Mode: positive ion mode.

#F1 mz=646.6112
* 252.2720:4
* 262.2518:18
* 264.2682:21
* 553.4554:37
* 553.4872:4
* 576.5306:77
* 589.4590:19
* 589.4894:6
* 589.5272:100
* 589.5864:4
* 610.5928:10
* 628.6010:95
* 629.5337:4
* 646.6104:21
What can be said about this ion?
Ion formula C42H80NO3+; adduct and structure open. Likely class: Sphingolipids. Confidence 0.98. Retention 8.2 min.
Peak formulas, by exact mass: 646.6104: precursor; 628.6010: C42H78NO2+ (H2O lost); 610.5928: C42H76NO+ (2 H2O lost); 576.5306: C37H70NO3+ (C5H10 lost); 264.2682: C18H34N+; 262.2518: C18H32N+

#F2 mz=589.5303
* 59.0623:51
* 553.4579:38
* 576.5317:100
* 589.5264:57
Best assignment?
Ion formula C37H69N2O3+; adduct and structure open. Another ion of the same compound would help confirm this. Much of the strong signal is not assigned to this ion. Retention 8.2 min.

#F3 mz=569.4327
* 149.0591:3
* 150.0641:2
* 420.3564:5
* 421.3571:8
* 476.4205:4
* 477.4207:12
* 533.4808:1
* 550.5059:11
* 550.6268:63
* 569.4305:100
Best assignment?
Ion formula C35H62KO3+; adduct and structure open. Another ion of the same compound would help confirm this. Retention 8.3 min.

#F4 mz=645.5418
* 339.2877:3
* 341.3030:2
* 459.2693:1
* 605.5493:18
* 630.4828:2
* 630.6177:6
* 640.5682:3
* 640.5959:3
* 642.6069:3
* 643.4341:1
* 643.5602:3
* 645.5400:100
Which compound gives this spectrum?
Likely formula C39H74O5 ([M+Na]+, ion C39H74NaO5+). Likely class: Glycerolipids. Confidence 0.94. Retention 8.6 min.
Peak formulas, by exact mass: 645.5400: precursor; 341.3030: C21H41O3+

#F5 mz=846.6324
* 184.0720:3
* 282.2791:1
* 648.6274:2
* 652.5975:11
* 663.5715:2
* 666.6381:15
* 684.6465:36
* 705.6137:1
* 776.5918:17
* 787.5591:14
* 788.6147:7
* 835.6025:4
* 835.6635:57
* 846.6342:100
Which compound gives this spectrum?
Ion formula probably C48H90NNaO7P+. Retention 8.1 min.

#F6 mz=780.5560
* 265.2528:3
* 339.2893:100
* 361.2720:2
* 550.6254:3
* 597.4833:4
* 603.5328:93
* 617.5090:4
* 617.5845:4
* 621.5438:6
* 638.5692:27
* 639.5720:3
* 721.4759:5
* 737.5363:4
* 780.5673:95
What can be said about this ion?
Ion formula probably C42H80NNaO8P+. This scan alone may not settle the call. Confidence 0.55. Retention 8.1 min.
Peak formulas, by exact mass: 721.4759: C39H71NaO8P+ (C3H9N lost); 339.2893: C21H39O3+

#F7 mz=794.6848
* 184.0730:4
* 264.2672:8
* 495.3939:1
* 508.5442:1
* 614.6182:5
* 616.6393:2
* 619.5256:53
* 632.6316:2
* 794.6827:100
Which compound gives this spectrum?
Likely the lipid HexCer 42:1;O2 (C48H93NO8, [M+H-H2O]+). Confidence 0.78. Retention 8.5 min.
Peak formulas, by exact mass: 794.6827: precursor; 619.5256: C39H71O5+; 614.6182: C42H80NO+; 264.2672: C18H34N+

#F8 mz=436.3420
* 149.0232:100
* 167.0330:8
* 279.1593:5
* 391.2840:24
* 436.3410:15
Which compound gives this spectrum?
Likely formula C26H42O4 ([M+NH4]+, ion C26H46NO4+). Likely class: Benzene and substituted derivatives. This scan alone may not settle the call. Confidence 0.85. Retention 8.5 min.
Peak formulas, by exact mass: 436.3410: precursor; 391.2840: C24H39O4+ (C2H7N lost); 279.1593: C16H23O4+; 167.0330: C8H7O4+; 149.0232: C8H5O3+

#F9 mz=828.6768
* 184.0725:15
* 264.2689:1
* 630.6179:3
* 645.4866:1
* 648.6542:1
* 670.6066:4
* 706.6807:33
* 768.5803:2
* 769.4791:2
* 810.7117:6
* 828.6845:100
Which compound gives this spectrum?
Ion formula probably C48H95NO7P+. This scan alone may not settle the call. Confidence 0.71. Retention 8.5 min.
Peak formulas, by exact mass: 828.6845: precursor; 630.6179: C42H80NO2+; 184.0725: C5H15NO4P+

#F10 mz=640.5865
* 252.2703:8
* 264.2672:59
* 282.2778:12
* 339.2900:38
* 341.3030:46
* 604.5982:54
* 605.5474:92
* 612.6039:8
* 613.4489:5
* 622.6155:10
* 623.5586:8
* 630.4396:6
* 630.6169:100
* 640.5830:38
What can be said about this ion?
Ion formula C39H78NO5+; adduct and structure open. Likely class: Glycerolipids. Confidence 1.00. Retention 8.5 min.
Peak formulas, by exact mass: 640.5830: precursor; 623.5586: C39H75O5+ (NH3 lost); 605.5474: C39H73O4+ (H2O + NH3 lost); 341.3030: C21H41O3+; 339.2900: C21H39O3+; 282.2778: C18H36NO+; 264.2672: C18H34N+

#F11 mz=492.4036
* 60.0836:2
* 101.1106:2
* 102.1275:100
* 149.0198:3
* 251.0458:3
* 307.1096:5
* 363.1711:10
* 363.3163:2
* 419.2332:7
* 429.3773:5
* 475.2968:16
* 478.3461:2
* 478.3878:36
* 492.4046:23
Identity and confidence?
Ion formula probably C30H54NO4+. This scan alone may not settle the call. Confidence 0.73. Retention 8.5 min.
Peak formulas, by exact mass: 492.4046: precursor; 478.3878: C29H52NO4+ (CH2 lost); 102.1275: C6H16N+

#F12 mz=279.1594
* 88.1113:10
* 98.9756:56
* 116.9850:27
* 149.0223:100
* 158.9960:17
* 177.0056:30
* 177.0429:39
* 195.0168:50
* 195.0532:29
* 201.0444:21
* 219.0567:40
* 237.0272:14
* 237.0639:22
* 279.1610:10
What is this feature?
Likely formula C16H22O4 ([M+H]+, ion C16H23O4+). Much of the strong signal is not assigned to this ion. Retention 8.5 min.

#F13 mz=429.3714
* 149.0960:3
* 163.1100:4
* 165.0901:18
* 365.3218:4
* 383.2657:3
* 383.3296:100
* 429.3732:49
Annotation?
Ion formula probably C29H49O2+. This scan alone may not settle the call. Confidence 0.75. Retention 8.1 min.
Peak formulas, by exact mass: 429.3732: precursor; 383.3296: C27H43O+ (C2H6O lost); 165.0901: C10H13O2+

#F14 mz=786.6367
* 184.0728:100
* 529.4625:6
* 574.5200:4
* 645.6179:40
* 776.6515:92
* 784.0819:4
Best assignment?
Ion formula probably C45H89NO7P+. Confidence 0.72. Retention 8.4 min.
Peak formulas, by exact mass: 645.6179: C43H81O3+; 184.0728: C5H15NO4P+

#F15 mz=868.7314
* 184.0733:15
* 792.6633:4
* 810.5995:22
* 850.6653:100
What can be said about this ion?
Ion formula probably C55H98NO6+. This scan alone may not settle the call. Much of the strong signal is not assigned to this ion. Retention 8.0 min.

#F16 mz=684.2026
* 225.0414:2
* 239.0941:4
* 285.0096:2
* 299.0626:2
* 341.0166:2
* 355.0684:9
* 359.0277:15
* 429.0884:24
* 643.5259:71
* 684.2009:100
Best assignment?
Reads as siloxane background ion. Confidence 0.95. Retention 8.1 min.

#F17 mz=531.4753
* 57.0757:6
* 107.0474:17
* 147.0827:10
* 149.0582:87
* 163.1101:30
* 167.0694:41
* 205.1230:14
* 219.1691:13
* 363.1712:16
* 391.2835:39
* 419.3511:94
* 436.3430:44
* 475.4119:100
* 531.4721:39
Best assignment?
Likely formula C35H62O3 ([M+H]+, ion C35H63O3+). Likely class: Fatty Acyls. This scan alone may not settle the call. Confidence 0.81. Retention 8.2 min.
Possible structures for C35H62O3 [M+H]+ (probability): Irganox 1076, CCCCCCCCCCCCCCCCCCOC(=O)CCc1cc(C(C)(C)C)c(O)c(C(C)(C)C)c1, p=30%; octadecyl 3-(2,3-ditert-butyl-4-hydroxyphenyl)propanoate, CCCCCCCCCCCCCCCCCCOC(=O)CCc1ccc(O)c(C(C)(C)C)c1C(C)(C)C, p=6%; octadecyl 3-(2,6-ditert-butyl-4-hydroxyphenyl)propanoate, CCCCCCCCCCCCCCCCCCOC(=O)CCc1c(C(C)(C)C)cc(O)cc1C(C)(C)C, p=5%; CCCCCCCCCCCCCCCC(CC)OC(=O)CCc1cc(C(C)(C)C)c(O)c(C(C)(C)C)c1, p=4%; CC(C)CCCCCCCCCCCCCCCOC(=O)CCc1cc(C(C)(C)C)c(O)c(C(C)(C)C)c1, p=3%; not listed, p=52%
Peak formulas, by exact mass: 531.4721: precursor; 475.4119: C31H55O3+ (C4H8 lost); 419.3511: C27H47O3+; 205.1230: C13H17O2+; 167.0694: C9H11O3+; 149.0582: C9H9O2+

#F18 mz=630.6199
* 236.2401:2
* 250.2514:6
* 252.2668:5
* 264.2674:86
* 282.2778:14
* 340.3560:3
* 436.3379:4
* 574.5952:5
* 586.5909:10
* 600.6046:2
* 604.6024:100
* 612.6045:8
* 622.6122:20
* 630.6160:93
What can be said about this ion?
Ion formula C42H80NO2+; adduct and structure open. Likely class: Sphingolipids. This scan alone may not settle the call. Confidence 0.93. Retention 8.5 min.
Peak formulas, by exact mass: 630.6160: precursor; 612.6045: C42H78NO+ (H2O lost); 604.6024: C40H78NO2+ (C2H2 lost); 586.5909: C40H76NO+ (C2H4O lost); 574.5952: C39H76NO+ (C3H4O lost); 282.2778: C18H36NO+; 264.2674: C18H34N+; 252.2668: C17H34N+; 250.2514: C17H32N+

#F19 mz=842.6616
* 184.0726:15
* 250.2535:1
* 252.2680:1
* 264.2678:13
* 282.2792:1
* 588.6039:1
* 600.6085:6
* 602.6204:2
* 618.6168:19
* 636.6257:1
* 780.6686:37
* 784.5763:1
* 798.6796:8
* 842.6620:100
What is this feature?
Ion formula probably C48H93NO8P+. Confidence 0.61. Retention 8.2 min.
Peak formulas, by exact mass: 842.6620: precursor; 618.6168: C41H80NO2+; 602.6204: C41H80NO+; 600.6085: C41H78NO+; 264.2678: C18H34N+; 184.0726: C5H15NO4P+

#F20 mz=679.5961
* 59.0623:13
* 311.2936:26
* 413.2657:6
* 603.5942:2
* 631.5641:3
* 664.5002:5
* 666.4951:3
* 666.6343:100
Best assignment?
Reads as inorganic or metal-containing ion. This scan alone may not settle the call. Confidence 0.78. Retention 8.2 min.

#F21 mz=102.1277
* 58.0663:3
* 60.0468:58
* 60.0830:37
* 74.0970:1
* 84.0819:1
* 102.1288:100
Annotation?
Ion formula probably C6H16N+. Retention 8.1 min.

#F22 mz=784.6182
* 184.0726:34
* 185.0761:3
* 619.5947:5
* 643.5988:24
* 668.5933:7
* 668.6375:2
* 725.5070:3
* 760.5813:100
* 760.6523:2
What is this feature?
Ion formula probably C45H87NO7P+. This scan alone may not settle the call. Retention 8.2 min.

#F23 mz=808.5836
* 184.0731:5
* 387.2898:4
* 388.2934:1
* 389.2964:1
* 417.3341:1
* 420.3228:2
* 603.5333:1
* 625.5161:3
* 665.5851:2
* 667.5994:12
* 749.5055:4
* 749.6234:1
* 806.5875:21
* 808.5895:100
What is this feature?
Ion formula probably C46H83NO8P+. Confidence 0.52. Retention 8.1 min.
Peak formulas, by exact mass: 749.5055: C43H74O8P+ (C3H9N lost); 667.5994: C45H79O3+; 665.5851: C45H77O3+; 387.2898: C25H39O3+; 184.0731: C5H15NO4P+

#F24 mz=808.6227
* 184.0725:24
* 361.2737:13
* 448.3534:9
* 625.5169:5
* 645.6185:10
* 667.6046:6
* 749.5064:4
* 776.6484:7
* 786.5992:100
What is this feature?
Ion formula probably C45H88NNaO7P+. Another ion of the same compound would help confirm this. Retention 8.4 min.

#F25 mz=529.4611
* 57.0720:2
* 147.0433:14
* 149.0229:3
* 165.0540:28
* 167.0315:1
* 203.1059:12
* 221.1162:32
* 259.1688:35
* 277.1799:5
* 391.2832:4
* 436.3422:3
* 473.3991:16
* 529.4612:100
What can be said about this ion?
Tentatively CCCCCCCCCCCCCCCCCCOC(=O)C=Cc1cc(C(C)(C)C)c(O)c(C(C)(C)C)c1 or a related isomer (C35H60O3, [M+H]+). Confidence 0.68. Retention 8.4 min.
Possible structures for C35H60O3 [M+H]+ (probability): CCCCCCCCCCCCCCCCCCOC(=O)C=Cc1cc(C(C)(C)C)c(O)c(C(C)(C)C)c1, p=68%; not listed, p=32%
Peak formulas, by exact mass: 529.4612: precursor; 473.3991: C31H53O3+ (C4H8 lost); 277.1799: C17H25O3+; 259.1688: C17H23O2+; 221.1162: C13H17O3+; 203.1059: C13H15O2+; 165.0540: C9H9O3+; 149.0229: C8H5O3+; 147.0433: C9H7O2+

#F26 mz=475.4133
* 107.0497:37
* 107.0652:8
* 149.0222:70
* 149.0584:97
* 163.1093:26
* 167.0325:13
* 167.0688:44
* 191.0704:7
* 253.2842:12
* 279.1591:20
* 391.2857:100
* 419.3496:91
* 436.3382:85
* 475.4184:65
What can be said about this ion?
Losses from the precursor: C4H8 to 419.3496. Small ions: 107.0497 C7H7O+. Retention 8.2 min.

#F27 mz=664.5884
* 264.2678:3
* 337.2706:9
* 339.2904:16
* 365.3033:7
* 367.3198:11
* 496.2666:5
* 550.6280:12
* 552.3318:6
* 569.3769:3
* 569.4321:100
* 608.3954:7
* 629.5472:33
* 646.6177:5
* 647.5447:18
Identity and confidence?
Ion formula C41H78NO5+; adduct and structure open. Retention 8.3 min.

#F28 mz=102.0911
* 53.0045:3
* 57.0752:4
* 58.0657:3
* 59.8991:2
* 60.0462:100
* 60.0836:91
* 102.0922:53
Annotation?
Ion formula probably C5H12NO+. Retention 8.4 min.

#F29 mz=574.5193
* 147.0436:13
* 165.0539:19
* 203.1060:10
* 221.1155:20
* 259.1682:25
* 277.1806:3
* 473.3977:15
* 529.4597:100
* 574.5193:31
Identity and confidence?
Likely formula C37H64O3 ([M+NH4]+, ion C37H68NO3+). Confidence 0.81. Retention 8.4 min.
Possible structures for C37H64O3 [M+NH4]+ (probability): CCCCCCCCCCCCCCCCCCCCOC(=O)C=Cc1cc(C(C)(C)C)c(O)c(C(C)(C)C)c1 (in silico), p=20%; not listed, p=80%
Peak formulas, by exact mass: 574.5193: precursor; 529.4597: C35H61O3+ (C2H7N lost); 473.3977: C31H53O3+; 259.1682: C17H23O2+; 221.1155: C13H17O3+; 203.1060: C13H15O2+; 165.0539: C9H9O3+; 147.0436: C9H7O2+

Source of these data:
Organism: Mus musculus
Material: plasma
Treatment: maternal Western high-fat diet, no BPA
Time: 10 months
Data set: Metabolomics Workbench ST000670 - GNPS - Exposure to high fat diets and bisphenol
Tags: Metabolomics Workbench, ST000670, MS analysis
